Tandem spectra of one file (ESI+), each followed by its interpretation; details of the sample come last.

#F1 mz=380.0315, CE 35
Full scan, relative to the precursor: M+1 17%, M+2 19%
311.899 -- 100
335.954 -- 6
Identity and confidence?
Reads as inorganic or metal-containing ion. A better scan would help confirm this. (p = 0.78). It comes off at 488 s.

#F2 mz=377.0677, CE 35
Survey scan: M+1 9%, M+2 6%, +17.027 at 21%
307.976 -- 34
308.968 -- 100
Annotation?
Reads as inorganic or metal-containing ion. A better scan would help confirm this. (p = 0.78). It comes off at 606 s.

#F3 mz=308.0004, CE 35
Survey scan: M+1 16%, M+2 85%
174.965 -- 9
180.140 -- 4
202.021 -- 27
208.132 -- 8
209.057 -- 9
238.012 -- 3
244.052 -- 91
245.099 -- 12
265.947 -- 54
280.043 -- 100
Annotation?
Reads as inorganic or metal-containing ion. A better scan would help confirm this. (p = 0.78). It comes off at 343 s.

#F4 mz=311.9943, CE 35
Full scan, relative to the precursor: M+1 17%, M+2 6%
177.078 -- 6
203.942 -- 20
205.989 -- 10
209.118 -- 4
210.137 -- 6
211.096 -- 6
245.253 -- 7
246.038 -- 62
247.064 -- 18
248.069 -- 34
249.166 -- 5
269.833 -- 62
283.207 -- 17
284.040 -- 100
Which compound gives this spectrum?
Reads as inorganic or metal-containing ion. A better scan would help confirm this. (p = 0.78). It comes off at 301 s.

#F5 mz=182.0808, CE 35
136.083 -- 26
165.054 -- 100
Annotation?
The ion is C9H12NO3+. A better scan would help confirm this. (p = 0.93). It comes off at 732 s.
Annotated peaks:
165.054 = C9H9O3+ (NH3 lost)

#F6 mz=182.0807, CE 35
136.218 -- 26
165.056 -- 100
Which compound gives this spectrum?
The ion is C9H12NO3+. A better scan would help confirm this. (p = 0.93). It comes off at 733 s.
Annotated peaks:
165.056 = C9H9O3+ (NH3 lost)

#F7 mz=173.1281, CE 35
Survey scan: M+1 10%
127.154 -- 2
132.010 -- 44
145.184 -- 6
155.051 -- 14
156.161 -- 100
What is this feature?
Best ion formula, uncertain: C8H17N2O2+. A better scan would help confirm this. Some main peaks are unassigned, so the spectrum may be mixed. It comes off at 700 s.

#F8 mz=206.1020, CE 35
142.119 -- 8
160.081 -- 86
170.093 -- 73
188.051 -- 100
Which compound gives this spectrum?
Best ion formula, uncertain: C8H16NO5+. A better scan would help confirm this. Some main peaks are unassigned, so the spectrum may be mixed. The spectrum may be mixed. It comes off at 775 s.

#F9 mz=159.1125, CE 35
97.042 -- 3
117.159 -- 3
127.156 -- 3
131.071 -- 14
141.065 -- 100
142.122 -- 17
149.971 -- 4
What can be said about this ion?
The ion is C7H15N2O2+. A better scan would help confirm this. Some main peaks are unassigned, so the spectrum may be mixed. It comes off at 427 s.

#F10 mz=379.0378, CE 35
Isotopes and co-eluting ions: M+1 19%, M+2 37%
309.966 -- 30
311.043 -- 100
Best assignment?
Reads as inorganic or metal-containing ion. A better scan would help confirm this. (p = 0.78). It comes off at 541 s.

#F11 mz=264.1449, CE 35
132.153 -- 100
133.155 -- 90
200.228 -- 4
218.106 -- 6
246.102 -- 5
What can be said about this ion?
Best ion formula, uncertain: C11H22NO6+. A better scan would help confirm this. Some main peaks are unassigned, so the spectrum may be mixed. It comes off at 729 s.

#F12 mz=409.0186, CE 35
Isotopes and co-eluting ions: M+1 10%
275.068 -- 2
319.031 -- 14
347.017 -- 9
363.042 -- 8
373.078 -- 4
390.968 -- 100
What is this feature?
Reads as inorganic or metal-containing ion. (p = 0.80). It comes off at 614 s.

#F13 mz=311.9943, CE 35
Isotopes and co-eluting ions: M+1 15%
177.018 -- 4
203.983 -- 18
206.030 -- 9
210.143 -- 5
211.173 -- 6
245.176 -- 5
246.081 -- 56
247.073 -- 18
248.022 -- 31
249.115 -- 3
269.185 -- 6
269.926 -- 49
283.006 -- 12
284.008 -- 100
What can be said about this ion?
Reads as metal adduct ion. A better scan would help confirm this. (p = 0.69). It comes off at 334 s.

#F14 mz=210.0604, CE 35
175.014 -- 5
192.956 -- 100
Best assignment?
Reads as inorganic or metal-containing ion. A better scan would help confirm this. (p = 0.78). It comes off at 471 s.

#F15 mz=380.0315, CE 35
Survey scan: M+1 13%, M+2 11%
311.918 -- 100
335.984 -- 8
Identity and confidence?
Reads as inorganic or metal-containing ion. A better scan would help confirm this. (p = 0.78). It comes off at 496 s.

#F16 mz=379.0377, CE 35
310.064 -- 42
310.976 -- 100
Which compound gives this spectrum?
Reads as inorganic or metal-containing ion. A better scan would help confirm this. (p = 0.78). It comes off at 426 s.

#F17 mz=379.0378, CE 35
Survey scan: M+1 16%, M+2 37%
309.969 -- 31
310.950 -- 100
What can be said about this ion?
Reads as inorganic or metal-containing ion. A better scan would help confirm this. (p = 0.78). It comes off at 767 s.

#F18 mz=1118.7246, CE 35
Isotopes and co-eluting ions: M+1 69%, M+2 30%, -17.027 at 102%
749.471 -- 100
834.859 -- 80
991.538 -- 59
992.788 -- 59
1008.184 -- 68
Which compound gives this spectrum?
Best ion formula, uncertain: C60H96N9O11+. This ion alone may not settle the call. Some main peaks are unassigned, so the spectrum may be mixed. It comes off at 513 s.

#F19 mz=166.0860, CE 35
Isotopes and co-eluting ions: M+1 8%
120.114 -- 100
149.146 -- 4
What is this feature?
The ion is C9H12NO2+. A better scan would help confirm this. Some main peaks are unassigned, so the spectrum may be mixed. It comes off at 873 s.

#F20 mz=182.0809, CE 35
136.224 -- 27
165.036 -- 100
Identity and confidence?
The ion is C9H12NO3+. A better scan would help confirm this. Some main peaks are unassigned, so the spectrum may be mixed. It comes off at 703 s.

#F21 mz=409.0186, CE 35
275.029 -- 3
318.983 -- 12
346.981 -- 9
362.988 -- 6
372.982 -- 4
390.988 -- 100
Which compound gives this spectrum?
Reads as inorganic or metal-containing ion. A better scan would help confirm this. (p = 0.78). It comes off at 476 s.

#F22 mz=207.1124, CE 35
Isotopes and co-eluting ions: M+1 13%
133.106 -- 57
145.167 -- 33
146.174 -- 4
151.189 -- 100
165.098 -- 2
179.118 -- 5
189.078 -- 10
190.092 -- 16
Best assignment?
Best ion formula, uncertain: C11H15N2O2+. This ion alone may not settle the call. Some main peaks are unassigned, so the spectrum may be mixed. It comes off at 877 s.

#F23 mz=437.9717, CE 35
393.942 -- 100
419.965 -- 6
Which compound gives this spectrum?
Reads as inorganic or metal-containing ion. A better scan would help confirm this. (p = 0.78). It comes off at 616 s.

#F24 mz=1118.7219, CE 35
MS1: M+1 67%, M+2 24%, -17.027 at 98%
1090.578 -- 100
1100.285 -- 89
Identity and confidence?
Best ion formula, uncertain: C60H96N9O11+. This ion alone may not settle the call. Some main peaks are unassigned, so the spectrum may be mixed. It comes off at 569 s.

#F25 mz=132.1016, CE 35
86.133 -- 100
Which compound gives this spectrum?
Best ion formula, uncertain: C6H14NO2+. A better scan would help confirm this. Some main peaks are unassigned, so the spectrum may be mixed. It comes off at 721 s.

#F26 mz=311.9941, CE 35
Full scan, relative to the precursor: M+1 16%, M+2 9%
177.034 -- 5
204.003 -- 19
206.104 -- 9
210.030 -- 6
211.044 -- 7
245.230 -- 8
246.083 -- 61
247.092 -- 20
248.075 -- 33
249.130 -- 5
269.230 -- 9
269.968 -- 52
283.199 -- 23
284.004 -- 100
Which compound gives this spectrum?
Reads as inorganic or metal-containing ion. A better scan would help confirm this. (p = 0.78). It comes off at 365 s.

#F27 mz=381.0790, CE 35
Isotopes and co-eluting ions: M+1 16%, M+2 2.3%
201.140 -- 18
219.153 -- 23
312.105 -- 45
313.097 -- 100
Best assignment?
Reads as inorganic or metal-containing ion. A better scan would help confirm this. (p = 0.78). It comes off at 395 s.

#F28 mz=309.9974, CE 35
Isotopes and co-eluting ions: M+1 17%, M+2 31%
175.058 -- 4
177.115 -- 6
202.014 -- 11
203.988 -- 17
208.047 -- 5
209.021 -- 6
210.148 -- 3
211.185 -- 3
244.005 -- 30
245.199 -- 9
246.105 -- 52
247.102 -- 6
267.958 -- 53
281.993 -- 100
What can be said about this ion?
Reads as inorganic or metal-containing ion. A better scan would help confirm this. (p = 0.78). It comes off at 274 s.

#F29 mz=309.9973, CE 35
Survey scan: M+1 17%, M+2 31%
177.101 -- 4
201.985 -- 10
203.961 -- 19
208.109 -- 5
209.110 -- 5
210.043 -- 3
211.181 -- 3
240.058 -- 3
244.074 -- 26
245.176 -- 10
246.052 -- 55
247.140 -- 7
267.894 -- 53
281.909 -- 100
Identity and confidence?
Reads as inorganic or metal-containing ion. A better scan would help confirm this. (p = 0.78). It comes off at 343 s.

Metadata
Source given for the study: Brassica oleracea var. capitata
Mass spectrometer: LTQ-FT (Thermo Fisher Scientific)
Sample metadata: tissue: leaf; organism: Brassica oleracea var. capitata; cultivar: Kanroku
Study: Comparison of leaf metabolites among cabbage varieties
